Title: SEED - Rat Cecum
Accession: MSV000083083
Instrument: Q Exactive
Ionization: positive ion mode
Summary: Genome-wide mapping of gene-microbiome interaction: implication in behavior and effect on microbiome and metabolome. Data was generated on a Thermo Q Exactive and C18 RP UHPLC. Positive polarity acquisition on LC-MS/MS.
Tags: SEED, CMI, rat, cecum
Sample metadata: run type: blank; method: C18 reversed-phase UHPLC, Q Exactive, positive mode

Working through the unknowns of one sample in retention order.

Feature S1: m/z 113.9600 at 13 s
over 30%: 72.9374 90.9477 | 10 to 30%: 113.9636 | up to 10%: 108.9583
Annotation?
Likely inorganic or metal-containing ion. Confidence 0.80.

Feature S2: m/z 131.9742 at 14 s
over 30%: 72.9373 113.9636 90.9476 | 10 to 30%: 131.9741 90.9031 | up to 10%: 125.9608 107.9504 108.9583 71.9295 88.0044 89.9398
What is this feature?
Likely inorganic or metal-containing ion. Confidence 0.80.

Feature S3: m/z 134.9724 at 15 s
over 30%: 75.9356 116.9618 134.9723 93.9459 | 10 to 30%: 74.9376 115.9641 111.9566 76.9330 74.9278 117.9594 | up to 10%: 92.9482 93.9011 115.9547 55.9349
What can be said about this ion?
Likely inorganic or metal-containing ion. Confidence 0.80.

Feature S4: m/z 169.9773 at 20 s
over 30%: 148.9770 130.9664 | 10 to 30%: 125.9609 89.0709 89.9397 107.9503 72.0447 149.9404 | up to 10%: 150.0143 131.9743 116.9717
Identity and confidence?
Likely inorganic or metal-containing ion. Confidence 0.80.

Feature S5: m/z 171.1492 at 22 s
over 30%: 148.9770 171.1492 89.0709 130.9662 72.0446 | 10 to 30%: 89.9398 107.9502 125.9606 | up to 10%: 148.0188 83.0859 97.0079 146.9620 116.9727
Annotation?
Tentative composition C9H19N2O+. Much of the strong signal is not assigned to this ion.

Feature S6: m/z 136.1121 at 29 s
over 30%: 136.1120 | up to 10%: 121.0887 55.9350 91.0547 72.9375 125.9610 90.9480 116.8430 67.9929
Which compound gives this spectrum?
Ion formula C9H14N+; adduct and structure open.

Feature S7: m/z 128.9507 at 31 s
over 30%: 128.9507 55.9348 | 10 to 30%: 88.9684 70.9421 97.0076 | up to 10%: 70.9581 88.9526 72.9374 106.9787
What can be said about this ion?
Likely inorganic or metal-containing ion. Confidence 0.80.

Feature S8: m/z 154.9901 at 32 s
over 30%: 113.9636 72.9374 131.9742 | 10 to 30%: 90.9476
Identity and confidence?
Likely inorganic or metal-containing ion. Confidence 0.80.

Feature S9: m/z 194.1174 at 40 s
over 30%: 194.1174 [precursor] 135.0439 [C8H7O2+] | 10 to 30%: 58.0655 [C3H8N+] | up to 10%: 107.0487 [C7H7O+]
Annotation?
[M]+ of C11H16NO2; a weak lead is (4-carboxyphenyl)methyl-trimethylazanium, C[N+](C)(C)Cc1ccc(C(=O)O)cc1 or something close to it. Confidence 0.52.
Possible structures for C11H16NO2 [M]+ (probability): (4-carboxyphenyl)methyl-trimethylazanium, C[N+](C)(C)Cc1ccc(C(=O)O)cc1, p=35% | (3-carboxyphenyl)methyl-trimethylazanium, C[N+](C)(C)Cc1cccc(C(=O)O)c1, p=6% | none of these, p=59%

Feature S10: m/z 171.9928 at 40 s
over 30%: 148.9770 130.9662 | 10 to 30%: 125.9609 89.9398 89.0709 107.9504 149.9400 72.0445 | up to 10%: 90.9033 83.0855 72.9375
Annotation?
Likely inorganic or metal-containing ion. Confidence 0.80.

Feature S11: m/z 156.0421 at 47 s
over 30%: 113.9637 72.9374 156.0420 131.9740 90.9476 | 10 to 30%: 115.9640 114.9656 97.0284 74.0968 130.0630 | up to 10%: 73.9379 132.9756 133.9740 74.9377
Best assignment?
Likely inorganic or metal-containing ion. A better scan would help confirm this. Confidence 0.78.

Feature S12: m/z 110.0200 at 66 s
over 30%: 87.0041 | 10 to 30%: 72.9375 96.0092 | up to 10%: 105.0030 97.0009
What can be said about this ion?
Reads as magnesium adduct ion (MgC2H4N3O+). Confidence 0.92.

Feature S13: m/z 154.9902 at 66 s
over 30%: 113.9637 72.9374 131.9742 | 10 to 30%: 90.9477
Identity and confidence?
Likely inorganic or metal-containing ion. Confidence 0.80.

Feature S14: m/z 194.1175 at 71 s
over 30%: 194.1174 [precursor] 135.0440 [C8H7O2+] | 10 to 30%: 58.0656 [C3H8N+]
Best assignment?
[M]+ of C11H16NO2; a weak lead is (4-carboxyphenyl)methyl-trimethylazanium, C[N+](C)(C)Cc1ccc(C(=O)O)cc1 or something close to it. Confidence 0.52.
Possible structures for C11H16NO2 [M]+ (probability): (4-carboxyphenyl)methyl-trimethylazanium, C[N+](C)(C)Cc1ccc(C(=O)O)cc1, p=35% | (3-carboxyphenyl)methyl-trimethylazanium, C[N+](C)(C)Cc1cccc(C(=O)O)c1, p=6% | none of these, p=59%

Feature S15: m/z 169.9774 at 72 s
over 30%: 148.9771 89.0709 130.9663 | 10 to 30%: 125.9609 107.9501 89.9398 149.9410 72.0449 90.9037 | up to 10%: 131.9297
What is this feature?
Likely inorganic or metal-containing ion. Confidence 0.80.

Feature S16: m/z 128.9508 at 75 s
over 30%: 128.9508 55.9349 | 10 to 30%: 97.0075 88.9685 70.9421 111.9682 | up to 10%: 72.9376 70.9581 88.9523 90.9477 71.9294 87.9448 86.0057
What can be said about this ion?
Likely inorganic or metal-containing ion. Confidence 0.80.

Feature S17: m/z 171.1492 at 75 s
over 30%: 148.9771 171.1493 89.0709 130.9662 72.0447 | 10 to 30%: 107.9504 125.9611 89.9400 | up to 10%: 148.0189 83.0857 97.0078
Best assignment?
Tentative composition C9H19N2O+. Much of the strong signal is not assigned to this ion.

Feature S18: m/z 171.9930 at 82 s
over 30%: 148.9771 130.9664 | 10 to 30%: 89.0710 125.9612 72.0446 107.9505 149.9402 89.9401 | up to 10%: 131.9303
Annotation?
Likely inorganic or metal-containing ion. Confidence 0.80.

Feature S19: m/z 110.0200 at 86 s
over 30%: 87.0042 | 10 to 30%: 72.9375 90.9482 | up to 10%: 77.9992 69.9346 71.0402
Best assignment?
Reads as magnesium adduct ion (MgC2H4N3O+). A better scan would help confirm this. Confidence 0.90.

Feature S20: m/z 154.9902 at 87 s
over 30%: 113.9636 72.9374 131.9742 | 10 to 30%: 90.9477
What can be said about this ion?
Likely inorganic or metal-containing ion. Confidence 0.80.

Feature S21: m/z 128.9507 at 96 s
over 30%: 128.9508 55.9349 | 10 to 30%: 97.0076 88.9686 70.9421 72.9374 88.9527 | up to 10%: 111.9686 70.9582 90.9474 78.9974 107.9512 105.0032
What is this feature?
Likely inorganic or metal-containing ion. Confidence 0.80.

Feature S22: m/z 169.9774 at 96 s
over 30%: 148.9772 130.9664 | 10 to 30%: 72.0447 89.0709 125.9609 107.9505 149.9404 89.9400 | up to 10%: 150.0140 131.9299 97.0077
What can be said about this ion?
Likely inorganic or metal-containing ion. Confidence 0.80.

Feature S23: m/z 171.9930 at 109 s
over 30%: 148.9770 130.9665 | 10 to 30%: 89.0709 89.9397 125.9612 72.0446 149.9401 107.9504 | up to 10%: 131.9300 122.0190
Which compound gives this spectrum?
Likely inorganic or metal-containing ion. Confidence 0.80.

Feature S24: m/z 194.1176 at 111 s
over 30%: 194.1176 [precursor] 135.0440 [C8H7O2+] | 10 to 30%: 58.0656 [C3H8N+] | up to 10%: 71.9521 107.0490 [C7H7O+]
Identity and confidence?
[M]+ of C11H16NO2; a weak lead is (4-carboxyphenyl)methyl-trimethylazanium, C[N+](C)(C)Cc1ccc(C(=O)O)cc1 or something close to it. Confidence 0.52.
Possible structures for C11H16NO2 [M]+ (probability): (4-carboxyphenyl)methyl-trimethylazanium, C[N+](C)(C)Cc1ccc(C(=O)O)cc1, p=35% | (3-carboxyphenyl)methyl-trimethylazanium, C[N+](C)(C)Cc1cccc(C(=O)O)c1, p=6% | none of these, p=59%

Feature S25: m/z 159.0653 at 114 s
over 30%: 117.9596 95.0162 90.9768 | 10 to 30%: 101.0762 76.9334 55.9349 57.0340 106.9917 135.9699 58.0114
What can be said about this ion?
Likely inorganic or metal-containing ion. Confidence 0.80.

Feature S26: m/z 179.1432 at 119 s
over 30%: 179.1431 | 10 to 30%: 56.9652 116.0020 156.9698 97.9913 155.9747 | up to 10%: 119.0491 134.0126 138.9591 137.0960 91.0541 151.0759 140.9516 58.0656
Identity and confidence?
Tentative composition C12H19O+. The call may need more than this one scan.

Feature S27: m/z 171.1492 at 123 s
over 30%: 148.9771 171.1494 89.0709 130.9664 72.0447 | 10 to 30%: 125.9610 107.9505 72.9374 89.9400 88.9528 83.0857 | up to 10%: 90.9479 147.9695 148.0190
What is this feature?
Tentative composition C9H19N2O+. Much of the strong signal is not assigned to this ion.

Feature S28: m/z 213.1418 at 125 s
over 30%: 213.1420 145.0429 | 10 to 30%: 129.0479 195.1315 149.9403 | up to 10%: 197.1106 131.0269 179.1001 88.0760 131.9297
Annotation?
Likely inorganic or metal-containing ion. A better scan would help confirm this. Confidence 0.78.

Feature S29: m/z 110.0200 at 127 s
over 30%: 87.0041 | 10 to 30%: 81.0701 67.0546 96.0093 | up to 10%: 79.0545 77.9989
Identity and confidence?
No annotation.
